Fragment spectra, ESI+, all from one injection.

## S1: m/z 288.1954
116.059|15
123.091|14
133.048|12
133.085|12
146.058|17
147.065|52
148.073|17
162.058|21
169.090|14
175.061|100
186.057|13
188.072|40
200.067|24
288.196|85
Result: Assigned ions: 188.072 C11H10NO2+, 146.058 C9H8NO+. Ion formula C18H26NO2+; adduct and structure open. Eluted at 13.2 min.

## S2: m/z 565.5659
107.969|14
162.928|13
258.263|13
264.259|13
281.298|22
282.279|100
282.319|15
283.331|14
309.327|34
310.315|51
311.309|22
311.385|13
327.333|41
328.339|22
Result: Tentative composition C36H73N2O2+. Some main peaks are unassigned, so the spectrum may be mixed. Eluted at 12.4 min.

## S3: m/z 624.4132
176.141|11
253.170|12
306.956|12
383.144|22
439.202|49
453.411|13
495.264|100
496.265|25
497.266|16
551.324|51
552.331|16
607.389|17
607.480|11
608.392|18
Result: Formula candidates: C31H64NO7P2+ 0.12. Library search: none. Eluted at 11.5 min.

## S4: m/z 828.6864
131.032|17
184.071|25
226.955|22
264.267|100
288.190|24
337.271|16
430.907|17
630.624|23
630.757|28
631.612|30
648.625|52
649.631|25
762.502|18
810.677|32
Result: Precursor loses H2O to 810.677, C6H12O6 to 648.625. Likely the lipid HexCer 42:1;O3 (C48H93NO9, [M+H]+). A better scan would help confirm this. Confidence 0.85. Eluted at 12.7 min.

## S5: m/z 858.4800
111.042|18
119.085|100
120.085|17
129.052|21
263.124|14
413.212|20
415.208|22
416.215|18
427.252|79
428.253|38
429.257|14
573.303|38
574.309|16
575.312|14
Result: By mass alone: 119.085 C9H11+. Formula: undetermined. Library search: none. Eluted at 11.5 min.

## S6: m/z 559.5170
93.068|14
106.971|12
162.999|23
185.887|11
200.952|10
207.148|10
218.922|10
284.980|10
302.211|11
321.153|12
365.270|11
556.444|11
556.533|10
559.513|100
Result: Tentative composition C34H68N2NaO2+. Another ion of the same compound would help confirm this. Eluted at 12.3 min.

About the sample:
Study organism: Homo sapiens
Mass spectrometer: maXis
Preparation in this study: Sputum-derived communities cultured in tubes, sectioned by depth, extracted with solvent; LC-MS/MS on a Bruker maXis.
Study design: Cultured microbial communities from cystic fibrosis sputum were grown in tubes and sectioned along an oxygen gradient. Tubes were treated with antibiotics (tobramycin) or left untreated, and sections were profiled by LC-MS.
Run details: material: sputum culture section
Data set: 3D WinCF Tubes
